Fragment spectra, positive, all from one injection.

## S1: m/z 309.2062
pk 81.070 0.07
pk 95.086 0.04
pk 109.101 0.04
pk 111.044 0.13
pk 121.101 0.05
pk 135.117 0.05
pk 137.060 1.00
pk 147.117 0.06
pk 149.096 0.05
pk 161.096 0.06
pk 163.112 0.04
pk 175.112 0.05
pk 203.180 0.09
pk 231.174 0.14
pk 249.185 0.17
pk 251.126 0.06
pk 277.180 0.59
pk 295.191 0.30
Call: Ion C18H29O4+, likely [M+H]+ of C18H28O4; structure open. tR 10.7 min.
Peaks:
295.191 = C17H27O4+ (loss of CH2)
277.180 = C17H25O3+ (loss of CH4O)
249.185 = C16H25O2+ (loss of C2H4O2)
231.174 = C16H23O+ (loss of C2H6O3)
203.180 = C15H23+ (loss of C3H6O4)
175.112 = C12H15O+ (loss of C6H14O3)
161.096 = C11H13O+ (loss of C7H16O3)
149.096 = C10H13O+ (loss of C8H16O3)
147.117 = C11H15+ (loss of C7H14O4)
137.060 = C8H9O2+ (loss of C10H20O2)
135.117 = C10H15+ (loss of C8H14O4)
121.101 = C9H13+ (loss of C9H16O4)
111.044 = C6H7O2+ (loss of C12H22O2)
81.070 = C6H9+

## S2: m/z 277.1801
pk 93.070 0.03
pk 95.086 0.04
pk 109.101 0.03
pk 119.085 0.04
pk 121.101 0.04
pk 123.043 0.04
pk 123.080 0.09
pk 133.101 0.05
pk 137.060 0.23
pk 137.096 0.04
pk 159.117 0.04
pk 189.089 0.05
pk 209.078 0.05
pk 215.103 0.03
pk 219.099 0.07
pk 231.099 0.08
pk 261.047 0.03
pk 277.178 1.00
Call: By mass alone: 159.117 C12H15+, 137.096 C9H13O+, 137.060 C8H9O2+, 133.101 C10H13+, 123.080 C8H11O+, 121.101 C9H13+, 119.085 C9H11+, 109.101 C8H13+, 95.086 C7H11+, 93.070 C7H9+. tR 10.7 min.

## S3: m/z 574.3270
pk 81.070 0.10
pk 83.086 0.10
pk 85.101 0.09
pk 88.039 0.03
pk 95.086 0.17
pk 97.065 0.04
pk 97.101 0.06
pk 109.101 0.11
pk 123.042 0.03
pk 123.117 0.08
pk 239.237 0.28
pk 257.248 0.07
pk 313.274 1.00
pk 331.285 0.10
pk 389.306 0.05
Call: A weak lead: SQMG 16:0, C25H48O11S, [M+NH4]+. tR 10.7 min.
Peaks:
331.285 = C19H39O4+
313.274 = C19H37O3+
257.248 = C16H33O2+
239.237 = C16H31O+
123.117 = C9H15+
109.101 = C8H13+
97.101 = C7H13+
95.086 = C7H11+
85.101 = C6H13+
83.086 = C6H11+
81.070 = C6H9+

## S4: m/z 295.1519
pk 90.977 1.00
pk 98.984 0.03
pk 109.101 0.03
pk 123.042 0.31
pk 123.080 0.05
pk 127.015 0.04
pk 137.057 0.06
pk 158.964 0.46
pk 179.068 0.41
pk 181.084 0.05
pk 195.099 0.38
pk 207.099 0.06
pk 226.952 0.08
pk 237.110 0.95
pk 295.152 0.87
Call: Tentative composition C14H24NaO5+. tR 10.8 min.
Peaks:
295.152 = precursor
237.110 = C11H18NaO4+ (loss of C3H6O)
207.099 = C10H16NaO3+ (loss of C4H8O2)
195.099 = C9H16NaO3+ (loss of C5H8O2)
181.084 = C8H14NaO3+ (loss of C6H10O2)
179.068 = C8H12NaO3+ (loss of C6H12O2)
137.057 = C6H10NaO2+ (loss of C8H14O3)
123.080 = C8H11O+ (loss of C6H13NaO4)
123.042 = C5H8NaO2+ (loss of C9H16O3)

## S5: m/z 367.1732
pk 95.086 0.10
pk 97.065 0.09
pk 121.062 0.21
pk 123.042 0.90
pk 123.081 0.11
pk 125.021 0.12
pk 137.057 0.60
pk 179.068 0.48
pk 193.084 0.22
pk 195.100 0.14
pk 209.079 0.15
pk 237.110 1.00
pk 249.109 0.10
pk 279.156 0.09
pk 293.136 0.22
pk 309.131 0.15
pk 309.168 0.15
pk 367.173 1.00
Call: Ion C17H28NaO7+, likely [M+Na]+ of C17H28O7; structure open. tR 10.8 min.
Peaks:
367.173 = precursor
309.168 = C15H26NaO5+ (loss of C2H2O2)
309.131 = C14H22NaO6+ (loss of C3H6O)
293.136 = C14H22NaO5+ (loss of C3H6O2)
249.109 = C12H18NaO4+ (loss of C5H10O3)
237.110 = C11H18NaO4+ (loss of C6H10O3)
209.079 = C9H14NaO4+ (loss of C8H14O3)
195.100 = C9H16NaO3+ (loss of C8H12O4)
193.084 = C9H14NaO3+ (loss of C8H14O4)
179.068 = C8H12NaO3+ (loss of C9H16O4)
137.057 = C6H10NaO2+
125.021 = C4H6NaO3+
123.081 = C8H11O+
123.042 = C5H8NaO2+
121.062 = C6H10NaO+
97.065 = C6H9O+
95.086 = C7H11+

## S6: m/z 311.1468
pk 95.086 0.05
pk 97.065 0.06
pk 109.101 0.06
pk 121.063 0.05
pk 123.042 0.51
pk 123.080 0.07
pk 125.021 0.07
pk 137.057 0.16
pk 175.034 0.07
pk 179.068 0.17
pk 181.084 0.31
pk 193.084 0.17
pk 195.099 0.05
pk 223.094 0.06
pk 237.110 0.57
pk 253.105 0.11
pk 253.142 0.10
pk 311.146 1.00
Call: Ion C14H24NaO6+, likely [M+Na]+ of C14H24O6; structure open. tR 10.8 min.
Peaks:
311.146 = precursor
253.142 = C12H22NaO4+ (loss of C2H2O2)
253.105 = C11H18NaO5+ (loss of C3H6O)
237.110 = C11H18NaO4+ (loss of C3H6O2)
223.094 = C10H16NaO4+ (loss of C4H8O2)
195.099 = C9H16NaO3+ (loss of C5H8O3)
193.084 = C9H14NaO3+ (loss of C5H10O3)
181.084 = C8H14NaO3+ (loss of C6H10O3)
179.068 = C8H12NaO3+ (loss of C6H12O3)
137.057 = C6H10NaO2+ (loss of C8H14O4)
125.021 = C4H6NaO3+ (loss of C10H18O3)
123.080 = C8H11O+ (loss of C6H13NaO5)
123.042 = C5H8NaO2+ (loss of C9H16O4)
121.063 = C6H10NaO+ (loss of C8H14O5)
109.101 = C8H13+
97.065 = C6H9O+
95.086 = C7H11+

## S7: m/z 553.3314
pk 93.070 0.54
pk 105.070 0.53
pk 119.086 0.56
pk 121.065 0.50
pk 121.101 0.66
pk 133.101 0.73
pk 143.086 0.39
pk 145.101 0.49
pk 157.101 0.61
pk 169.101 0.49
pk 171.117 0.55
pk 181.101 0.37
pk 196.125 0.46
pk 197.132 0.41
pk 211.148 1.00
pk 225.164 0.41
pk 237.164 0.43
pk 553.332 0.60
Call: Ranked ion formulas (unconfirmed): C37H45O4+, score 0.67. The first would be C37H44O4 as [M+H]+. If C37H45O4+: peaks explained: 237.164 C18H21+, 225.164 C17H21+, 211.148 C16H19+, 197.132 C15H17+, 181.101 C14H13+, 171.117 C13H15+, 169.101 C13H13+, 157.101 C12H13+, 145.101 C11H13+, 143.086 C11H11+, 133.101 C10H13+, 121.101 C9H13+, 121.065 C8H9O+, 119.086 C9H11+, 105.070 C8H9+, 93.070 C7H9+. tR 10.8 min.

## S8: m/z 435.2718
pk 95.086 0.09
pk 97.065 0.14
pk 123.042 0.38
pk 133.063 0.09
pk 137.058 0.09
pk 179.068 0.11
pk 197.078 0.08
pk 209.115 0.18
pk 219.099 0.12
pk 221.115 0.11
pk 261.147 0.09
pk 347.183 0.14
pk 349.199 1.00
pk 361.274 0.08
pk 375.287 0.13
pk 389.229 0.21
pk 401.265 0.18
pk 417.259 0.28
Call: Ion C23H40NaO6+, likely [M+Na]+ of C23H40O6; structure open. This scan alone may not settle the call. tR 10.8 min.
Peaks:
389.229 = C21H34NaO5+ (loss of C2H6O)
361.274 = C23H37O3+ (loss of H3NaO3)
349.199 = C18H30NaO5+ (loss of C5H10O)
347.183 = C18H28NaO5+ (loss of C5H12O)
261.147 = C14H22NaO3+ (loss of C9H18O3)
221.115 = C11H18NaO3+
219.099 = C11H16NaO3+
209.115 = C10H18NaO3+
197.078 = C8H14NaO4+
179.068 = C8H12NaO3+
137.058 = C6H10NaO2+
133.063 = C7H10NaO+
123.042 = C5H8NaO2+
97.065 = C6H9O+
95.086 = C7H11+

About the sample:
Study organism: Coral
Mass spectrometer: Q Exactive
Material: whole coral
Study: Coral Organelles
MassIVE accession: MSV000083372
